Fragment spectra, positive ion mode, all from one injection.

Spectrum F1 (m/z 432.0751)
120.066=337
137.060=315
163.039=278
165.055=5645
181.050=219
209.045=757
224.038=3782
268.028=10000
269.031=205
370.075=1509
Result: Formula candidates: C20H18NO8S+ (97% of fragment height). If C20H18NO8S+: fragments: 370.075 C19H16NO5S+, 268.028 C11H10NO5S+, 224.038 C10H10NO3S+, 209.045 C10H9O5+, 165.055 C9H9O3+. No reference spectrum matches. Retention time: 672 s.

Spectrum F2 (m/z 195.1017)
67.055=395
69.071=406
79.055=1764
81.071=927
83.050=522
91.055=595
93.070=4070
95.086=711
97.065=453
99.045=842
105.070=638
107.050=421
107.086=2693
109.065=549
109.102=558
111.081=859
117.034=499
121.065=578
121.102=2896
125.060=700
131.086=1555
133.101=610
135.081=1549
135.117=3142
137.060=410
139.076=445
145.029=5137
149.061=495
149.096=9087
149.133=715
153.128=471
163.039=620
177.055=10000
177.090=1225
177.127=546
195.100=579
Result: C11H15O3+; most likely C11H14O3 as [M+H]+. No structure assigned. Retention time: 680 s.
Peak assignments: 69.071 C5H9+ loss of C6H6O3; 79.055 C6H7+ loss of C5H8O3; 81.071 C6H9+ loss of C5H6O3; 83.050 C5H7O+ loss of C6H8O2; 91.055 C7H7+ loss of C4H8O3; 93.070 C7H9+ loss of C4H6O3; 95.086 C7H11+ loss of C4H4O3; 97.065 C6H9O+ loss of C5H6O2; 99.045 C5H7O2+ loss of C6H8O; 105.070 C8H9+ loss of C3H6O3; 107.050 C7H7O+ loss of C4H8O2; 107.086 C8H11+ loss of C3H4O3; 109.065 C7H9O+ loss of C4H6O2; 109.102 C8H13+ loss of C3H2O3; 111.081 C7H11O+ loss of C4H4O2; 117.034 C8H5O+ loss of C3H10O2; 121.065 C8H9O+ loss of C3H6O2; 121.102 C9H13+ loss of C2H2O3; 125.060 C7H9O2+ loss of C4H6O; 131.086 C10H11+ loss of CH2O2 + H2O; 133.101 C10H13+ loss of CH2O3; 135.081 C9H11O+ loss of C2H4O2; 137.060 C8H9O2+ loss of C3H6O; 139.076 C8H11O2+ loss of C3H4O; 149.061 C9H9O2+ loss of C2H6O; 149.096 C10H13O+ loss of CH2O2; 195.100 precursor

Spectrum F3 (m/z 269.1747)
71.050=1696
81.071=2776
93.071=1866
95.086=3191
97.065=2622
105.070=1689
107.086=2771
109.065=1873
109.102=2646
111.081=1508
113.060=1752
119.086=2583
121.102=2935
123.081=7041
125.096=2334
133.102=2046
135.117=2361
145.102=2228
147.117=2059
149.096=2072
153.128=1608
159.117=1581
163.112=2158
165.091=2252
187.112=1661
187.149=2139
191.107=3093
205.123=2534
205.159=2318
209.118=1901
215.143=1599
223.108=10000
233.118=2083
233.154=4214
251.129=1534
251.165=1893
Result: C15H25O4+; most likely C15H24O4 as [M+H]+. No structure assigned. Retention time: 680 s.
Peak assignments: 71.050 C4H7O+ loss of C11H18O3; 81.071 C6H9+ loss of C9H16O4; 93.071 C7H9+ loss of C8H16O4; 95.086 C7H11+ loss of C8H14O4; 97.065 C6H9O+ loss of C9H16O3; 105.070 C8H9+ loss of C7H16O4; 107.086 C8H11+ loss of C7H14O4; 109.065 C7H9O+ loss of C8H16O3; 109.102 C8H13+ loss of C7H12O4; 111.081 C7H11O+ loss of C8H14O3; 113.060 C6H9O2+ loss of C9H16O2; 119.086 C9H11+ loss of C6H14O4; 121.102 C9H13+ loss of C6H12O4; 123.081 C8H11O+ loss of C7H14O3; 125.096 C8H13O+ loss of C7H12O3; 133.102 C10H13+ loss of C5H12O4; 135.117 C10H15+ loss of C5H10O4; 145.102 C11H13+ loss of C4H12O4; 147.117 C11H15+ loss of C4H10O4; 149.096 C10H13O+ loss of C5H12O3; 153.128 C10H17O+ loss of C5H8O3; 159.117 C12H15+ loss of C3H10O4; 163.112 C11H15O+ loss of C4H10O3; 165.091 C10H13O2+ loss of C5H12O2; 187.112 C13H15O+ loss of C2H10O3; 187.149 C14H19+ loss of CH6O4; 191.107 C12H15O2+ loss of C3H10O2; 205.123 C13H17O2+ loss of C2H8O2; 205.159 C14H21O+ loss of CH2O2 + H2O; 209.118 C12H17O3+ loss of C3H8O; 215.143 C15H19O+ loss of 3 H2O; 233.154 C15H21O2+ loss of 2 H2O; 251.165 C15H23O3+ loss of H2O

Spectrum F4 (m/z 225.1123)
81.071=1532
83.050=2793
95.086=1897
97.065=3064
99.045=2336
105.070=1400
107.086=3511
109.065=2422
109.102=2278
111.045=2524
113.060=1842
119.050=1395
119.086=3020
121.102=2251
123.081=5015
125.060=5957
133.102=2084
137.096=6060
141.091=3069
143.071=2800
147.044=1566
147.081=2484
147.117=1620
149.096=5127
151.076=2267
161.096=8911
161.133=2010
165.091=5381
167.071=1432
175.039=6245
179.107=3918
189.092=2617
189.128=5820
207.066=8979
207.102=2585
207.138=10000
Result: Composition C12H17O4+; not identified further. Retention time: 684 s.
Peak assignments: 81.071 C6H9+ loss of C6H8O4; 83.050 C5H7O+ loss of C7H10O3; 95.086 C7H11+ loss of C5H6O4; 97.065 C6H9O+ loss of C6H8O3; 99.045 C5H7O2+ loss of C7H10O2; 105.070 C8H9+ loss of C4H8O4; 107.086 C8H11+ loss of C4H6O4; 109.065 C7H9O+ loss of C5H8O3; 109.102 C8H13+ loss of C4H4O4; 111.045 C6H7O2+ loss of C6H10O2; 113.060 C6H9O2+ loss of C6H8O2; 119.050 C8H7O+ loss of C4H10O3; 119.086 C9H11+ loss of C3H6O4; 121.102 C9H13+ loss of C3H4O4; 123.081 C8H11O+ loss of C4H6O3; 125.060 C7H9O2+ loss of C5H8O2; 133.102 C10H13+ loss of C2H4O4; 137.096 C9H13O+ loss of C3H4O3; 141.091 C8H13O2+ loss of C4H4O2; 143.071 C7H11O3+ loss of C5H6O; 147.044 C9H7O2+ loss of C3H10O2; 147.081 C10H11O+ loss of C2H6O3; 147.117 C11H15+ loss of CH2O4; 149.096 C10H13O+ loss of C2H4O3; 151.076 C9H11O2+ loss of C3H6O2; 161.096 C11H13O+ loss of CH2O2 + H2O; 165.091 C10H13O2+ loss of C2H4O2; 167.071 C9H11O3+ loss of C3H6O; 179.107 C11H15O2+ loss of CH2O2; 189.092 C12H13O2+ loss of 2 H2O; 207.102 C12H15O3+ loss of H2O

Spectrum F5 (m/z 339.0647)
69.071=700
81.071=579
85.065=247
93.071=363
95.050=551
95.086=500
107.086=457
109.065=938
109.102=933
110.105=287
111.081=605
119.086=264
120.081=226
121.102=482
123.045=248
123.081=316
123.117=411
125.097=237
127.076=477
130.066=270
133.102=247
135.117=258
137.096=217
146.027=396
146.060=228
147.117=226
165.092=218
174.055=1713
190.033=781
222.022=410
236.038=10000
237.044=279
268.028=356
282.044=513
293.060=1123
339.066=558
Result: Ion formula probably C14H15N2O6S+. Retention time: 681 s.
Peak assignments: 69.071 C5H9+; 81.071 C6H9+; 95.050 C6H7O+; 95.086 C7H11+; 107.086 C8H11+; 109.065 C7H9O+; 111.081 C7H11O+; 127.076 C7H11O2+; 174.055 C10H8NO2+ loss of C4H7NO4S; 190.033 C10H8NOS+ loss of C4H7NO5; 222.022 C10H8NO3S+ loss of C4H7NO3; 236.038 C11H10NO3S+ loss of C3H5NO3; 282.044 C12H12NO5S+ loss of C2H3NO; 293.060 C13H13N2O4S+ loss of CH2O2; 339.066 precursor

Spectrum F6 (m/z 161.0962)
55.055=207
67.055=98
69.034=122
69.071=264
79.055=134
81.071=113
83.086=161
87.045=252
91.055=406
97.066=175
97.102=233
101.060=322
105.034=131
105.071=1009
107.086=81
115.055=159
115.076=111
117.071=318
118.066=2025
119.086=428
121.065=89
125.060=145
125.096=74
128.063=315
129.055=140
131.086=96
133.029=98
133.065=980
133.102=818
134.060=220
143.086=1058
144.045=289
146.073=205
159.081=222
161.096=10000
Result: Ion formula probably C11H13O+. Retention time: 674 s.
Peak assignments: 55.055 C4H7+ loss of C7H6O; 67.055 C5H7+ loss of C6H6O; 69.034 C4H5O+ loss of C7H8; 69.071 C5H9+ loss of C6H4O; 79.055 C6H7+ loss of C5H6O; 81.071 C6H9+ loss of C5H4O; 91.055 C7H7+ loss of C4H6O; 97.066 C6H9O+ loss of C5H4; 105.034 C7H5O+ loss of C4H8; 105.071 C8H9+ loss of C3H4O; 115.055 C9H7+ loss of C2H6O; 117.071 C9H9+ loss of C2H4O; 119.086 C9H11+ loss of C2H2O; 121.065 C8H9O+ loss of C3H4; 128.063 C10H8+•; 131.086 C10H11+ loss of CH2O; 133.065 C9H9O+ loss of C2H4; 133.102 C10H13+ loss of CO; 143.086 C11H11+ loss of H2O; 146.073 C10H10O+•; 161.096 precursor

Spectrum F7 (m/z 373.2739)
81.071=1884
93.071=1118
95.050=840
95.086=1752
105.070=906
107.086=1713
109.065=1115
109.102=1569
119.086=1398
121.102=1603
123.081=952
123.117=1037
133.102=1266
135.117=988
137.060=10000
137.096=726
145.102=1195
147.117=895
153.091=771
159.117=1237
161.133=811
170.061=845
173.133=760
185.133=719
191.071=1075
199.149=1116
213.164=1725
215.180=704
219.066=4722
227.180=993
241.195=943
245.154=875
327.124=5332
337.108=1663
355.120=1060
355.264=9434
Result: [M+H-2H2O]+ of C24H40O5; a weak lead is cholic acid, CC(CCC(=O)O)C1CCC2C3C(O)CC4CC(O)CCC4(C)C3CC(O)C12C or something close to it. Retention time: 679 s.
Peak assignments: 81.071 C6H9+; 93.071 C7H9+; 95.050 C6H7O+; 95.086 C7H11+; 105.070 C8H9+; 107.086 C8H11+; 109.065 C7H9O+; 109.102 C8H13+; 119.086 C9H11+; 121.102 C9H13+; 123.081 C8H11O+; 123.117 C9H15+; 133.102 C10H13+; 135.117 C10H15+; 137.060 C8H9O2+; 137.096 C9H13O+; 145.102 C11H13+; 147.117 C11H15+; 153.091 C9H13O2+; 159.117 C12H15+; 161.133 C12H17+; 173.133 C13H17+; 185.133 C14H17+ loss of C10H20O3; 191.071 C11H11O3+ loss of C13H26; 199.149 C15H19+ loss of C9H18O3; 213.164 C16H21+ loss of C8H16O3; 215.180 C16H23+ loss of C8H14O3; 227.180 C17H23+ loss of C7H14O3; 241.195 C18H25+ loss of C6H12O3; 245.154 C16H21O2+ loss of C8H16O; 355.264 C24H35O2+ loss of H2O
Ranked candidates: cholic acid, CC(CCC(=O)O)C1CCC2C3C(O)CC4CC(O)CCC4(C)C3CC(O)C12C as [M+H-2H2O]+ 0.12; Apocholic acid, CC(CCC(=O)O)C1CCC2=C3CCC4CC(O)CCC4(C)C3CC(O)C21C as [M+H-H2O]+ 0.07; other 0.81

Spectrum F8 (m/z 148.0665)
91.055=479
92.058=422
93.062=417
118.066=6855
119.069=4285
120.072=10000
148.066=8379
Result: Neutral losses: CO to 120.072. No formula scored well. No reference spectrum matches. Retention time: 683 s.

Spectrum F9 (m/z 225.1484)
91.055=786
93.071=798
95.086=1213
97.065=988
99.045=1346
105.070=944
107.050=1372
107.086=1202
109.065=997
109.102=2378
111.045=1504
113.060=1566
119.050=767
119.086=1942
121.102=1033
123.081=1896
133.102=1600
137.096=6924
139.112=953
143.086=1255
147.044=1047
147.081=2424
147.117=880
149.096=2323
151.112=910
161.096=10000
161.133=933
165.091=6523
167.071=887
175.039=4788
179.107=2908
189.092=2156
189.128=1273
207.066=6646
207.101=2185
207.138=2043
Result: C13H21O3+; most likely C13H20O3 as [M+H]+. No structure assigned. Retention time: 672 s.
Peak assignments: 91.055 C7H7+ loss of C6H14O3; 93.071 C7H9+ loss of C6H12O3; 95.086 C7H11+ loss of C6H10O3; 97.065 C6H9O+ loss of C7H12O2; 99.045 C5H7O2+ loss of C8H14O; 105.070 C8H9+ loss of C5H12O3; 107.050 C7H7O+ loss of C6H14O2; 107.086 C8H11+ loss of C5H10O3; 109.065 C7H9O+ loss of C6H12O2; 109.102 C8H13+ loss of C5H8O3; 111.045 C6H7O2+ loss of C7H14O; 113.060 C6H9O2+ loss of C7H12O; 119.050 C8H7O+ loss of C5H14O2; 119.086 C9H11+ loss of C4H10O3; 121.102 C9H13+ loss of C4H8O3; 123.081 C8H11O+ loss of C5H10O2; 133.102 C10H13+ loss of C3H8O3; 137.096 C9H13O+ loss of C4H8O2; 139.112 C9H15O+ loss of C4H6O2; 143.086 C11H11+ loss of C2H10O3; 147.081 C10H11O+ loss of C3H10O2; 147.117 C11H15+ loss of C2H6O3; 149.096 C10H13O+ loss of C3H8O2; 151.112 C10H15O+ loss of C3H6O2; 161.096 C11H13O+ loss of C2H8O2; 161.133 C12H17+ loss of CH2O2 + H2O; 165.091 C10H13O2+ loss of C3H8O; 167.071 C9H11O3+ loss of C4H10; 179.107 C11H15O2+ loss of C2H6O; 189.128 C13H17O+ loss of 2 H2O; 207.138 C13H19O2+ loss of H2O

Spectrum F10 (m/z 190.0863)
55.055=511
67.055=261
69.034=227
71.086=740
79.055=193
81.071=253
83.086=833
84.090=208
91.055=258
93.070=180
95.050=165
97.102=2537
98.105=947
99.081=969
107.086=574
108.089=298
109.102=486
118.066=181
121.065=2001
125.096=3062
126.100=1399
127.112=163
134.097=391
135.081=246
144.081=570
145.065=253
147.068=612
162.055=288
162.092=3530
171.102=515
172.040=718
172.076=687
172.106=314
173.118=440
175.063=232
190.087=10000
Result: Composition C11H12NO2+; not identified further. This scan alone may not settle the call. Retention time: 676 s.

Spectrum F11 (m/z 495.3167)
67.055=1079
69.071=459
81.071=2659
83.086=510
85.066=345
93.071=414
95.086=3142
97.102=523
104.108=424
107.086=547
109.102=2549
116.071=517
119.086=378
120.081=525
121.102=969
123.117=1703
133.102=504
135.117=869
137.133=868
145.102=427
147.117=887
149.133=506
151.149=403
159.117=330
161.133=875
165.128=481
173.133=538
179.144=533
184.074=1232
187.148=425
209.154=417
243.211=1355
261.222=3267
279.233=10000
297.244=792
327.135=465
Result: C24H47O10+; most likely C24H46O10 as [M+H]+. No structure assigned. Retention time: 684 s.
Peak assignments: 67.055 C5H7+; 69.071 C5H9+; 81.071 C6H9+; 83.086 C6H11+; 93.071 C7H9+; 95.086 C7H11+; 97.102 C7H13+; 107.086 C8H11+; 109.102 C8H13+; 121.102 C9H13+; 123.117 C9H15+; 133.102 C10H13+; 135.117 C10H15+; 137.133 C10H17+; 145.102 C11H13+; 147.117 C11H15+; 149.133 C11H17+; 151.149 C11H19+; 161.133 C12H17+; 165.128 C11H17O+; 173.133 C13H17+; 179.144 C12H19O+; 184.074 C9H12O4+•; 187.148 C14H19+; 209.154 C13H21O2+; 243.211 C18H27+; 261.222 C18H29O+; 297.244 C18H33O3+ loss of C6H14O7

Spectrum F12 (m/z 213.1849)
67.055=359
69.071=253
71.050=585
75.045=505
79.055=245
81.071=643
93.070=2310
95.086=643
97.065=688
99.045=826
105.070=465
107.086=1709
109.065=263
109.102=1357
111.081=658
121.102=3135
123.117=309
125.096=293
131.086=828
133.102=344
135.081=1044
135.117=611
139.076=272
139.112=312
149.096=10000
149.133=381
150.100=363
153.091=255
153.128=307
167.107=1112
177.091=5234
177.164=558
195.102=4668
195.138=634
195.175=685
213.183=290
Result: Composition C13H25O2+; not identified further. Some main peaks are unassigned, so the spectrum may be mixed. Retention time: 680 s.

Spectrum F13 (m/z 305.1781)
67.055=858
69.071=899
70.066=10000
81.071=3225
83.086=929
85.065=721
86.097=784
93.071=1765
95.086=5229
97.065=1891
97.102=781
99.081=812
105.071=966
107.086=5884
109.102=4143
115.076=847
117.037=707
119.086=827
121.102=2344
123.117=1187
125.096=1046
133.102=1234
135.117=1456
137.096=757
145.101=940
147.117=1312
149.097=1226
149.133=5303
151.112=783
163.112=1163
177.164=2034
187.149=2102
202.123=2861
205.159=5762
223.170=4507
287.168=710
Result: Low-mass fragments fit 149.133 C11H17+, 147.117 C11H15+, 145.101 C11H13+, 135.117 C10H15+, 133.102 C10H13+, 123.117 C9H15+, 121.102 C9H13+, 119.086 C9H11+, 115.076 C6H11O2+, 109.102 C8H13+, 107.086 C8H11+, 105.071 C8H9+, 99.081 C6H11O+, 97.102 C7H13+, 97.065 C6H9O+, 95.086 C7H11+, 93.071 C7H9+, 86.097 C5H12N+, 85.065 C5H9O+, 83.086 C6H11+, 81.071 C6H9+, 70.066 C4H8N+, 69.071 C5H9+, 67.055 C5H7+. Formula candidates: C18H26ClN2+ (87% of fragment height). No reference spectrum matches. Retention time: 685 s.

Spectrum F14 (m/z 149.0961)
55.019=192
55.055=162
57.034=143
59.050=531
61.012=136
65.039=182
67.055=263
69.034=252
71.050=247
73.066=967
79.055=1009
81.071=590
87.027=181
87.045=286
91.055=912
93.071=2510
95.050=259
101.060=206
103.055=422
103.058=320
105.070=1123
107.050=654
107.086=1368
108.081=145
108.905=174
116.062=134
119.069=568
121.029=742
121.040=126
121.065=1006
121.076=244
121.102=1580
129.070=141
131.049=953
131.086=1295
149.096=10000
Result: Composition C10H13O+; not identified further. This scan alone may not settle the call. Retention time: 680 s.
Peak assignments: 55.019 C3H3O+ loss of C7H10; 55.055 C4H7+ loss of C6H6O; 57.034 C3H5O+ loss of C7H8; 59.050 C3H7O+ loss of C7H6; 65.039 C5H5+ loss of C5H8O; 67.055 C5H7+ loss of C5H6O; 69.034 C4H5O+ loss of C6H8; 71.050 C4H7O+ loss of C6H6; 73.066 C4H9O+ loss of C6H4; 79.055 C6H7+ loss of C4H6O; 81.071 C6H9+ loss of C4H4O; 91.055 C7H7+ loss of C3H6O; 93.071 C7H9+ loss of C3H4O; 95.050 C6H7O+ loss of C4H6; 103.055 C8H7+ loss of C2H6O; 105.070 C8H9+ loss of C2H4O; 107.050 C7H7O+ loss of C3H6; 107.086 C8H11+ loss of C2H2O; 121.065 C8H9O+ loss of C2H4; 121.102 C9H13+ loss of CO; 131.086 C10H11+ loss of H2O; 149.096 precursor

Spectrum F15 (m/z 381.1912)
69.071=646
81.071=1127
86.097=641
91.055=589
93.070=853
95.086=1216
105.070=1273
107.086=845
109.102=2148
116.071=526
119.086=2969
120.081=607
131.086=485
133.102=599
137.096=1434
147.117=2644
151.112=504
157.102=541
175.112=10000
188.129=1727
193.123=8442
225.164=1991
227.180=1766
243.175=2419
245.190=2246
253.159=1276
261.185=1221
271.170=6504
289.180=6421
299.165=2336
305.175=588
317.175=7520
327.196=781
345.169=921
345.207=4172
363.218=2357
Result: C20H29O7+; most likely C20H28O7 as [M+H]+. No structure assigned. Retention time: 682 s.
Peak assignments: 69.071 C5H9+; 81.071 C6H9+; 91.055 C7H7+; 93.070 C7H9+; 95.086 C7H11+; 105.070 C8H9+; 107.086 C8H11+; 109.102 C8H13+; 119.086 C9H11+; 131.086 C10H11+; 133.102 C10H13+; 137.096 C9H13O+; 147.117 C11H15+; 151.112 C10H15O+; 157.102 C12H13+; 175.112 C12H15O+; 193.123 C12H17O2+ loss of C8H12O5; 225.164 C17H21+ loss of C3H8O7; 227.180 C17H23+ loss of C3H6O7; 243.175 C17H23O+ loss of C3H6O6; 245.190 C17H25O+ loss of C3H4O6; 253.159 C18H21O+ loss of C2H8O6; 261.185 C17H25O2+ loss of C3H4O5; 271.170 C18H23O2+ loss of C2H6O5; 289.180 C18H25O3+ loss of C2H4O4; 299.165 C19H23O3+ loss of CH6O4; 305.175 C18H25O4+ loss of C2H4O3; 317.175 C19H25O4+ loss of CH2O2 + H2O

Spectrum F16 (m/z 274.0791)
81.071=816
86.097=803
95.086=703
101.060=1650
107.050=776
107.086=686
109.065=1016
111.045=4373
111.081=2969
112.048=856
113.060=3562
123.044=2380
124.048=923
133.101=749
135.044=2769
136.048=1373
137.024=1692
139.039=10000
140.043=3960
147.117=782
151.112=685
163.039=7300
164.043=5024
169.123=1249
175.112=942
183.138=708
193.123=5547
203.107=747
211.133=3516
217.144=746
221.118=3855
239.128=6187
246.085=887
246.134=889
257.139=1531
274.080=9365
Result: Low-mass fragments fit 113.060 C6H9O2+, 111.081 C7H11O+, 111.045 C6H7O2+, 109.065 C7H9O+, 107.050 C7H7O+, 101.060 C5H9O2+, 95.086 C7H11+, 81.071 C6H9+. No formula scored well. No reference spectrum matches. Retention time: 673 s.

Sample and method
Source: Mus musculus
Instrument: Q-Exactive
Study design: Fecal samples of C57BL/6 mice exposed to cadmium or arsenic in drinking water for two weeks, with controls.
This injection: method: nanoLC Q-Exactive positive DDA; time: 2 weeks exposure; strain: C57BL/6; material: feces; medium: drinking water
Title: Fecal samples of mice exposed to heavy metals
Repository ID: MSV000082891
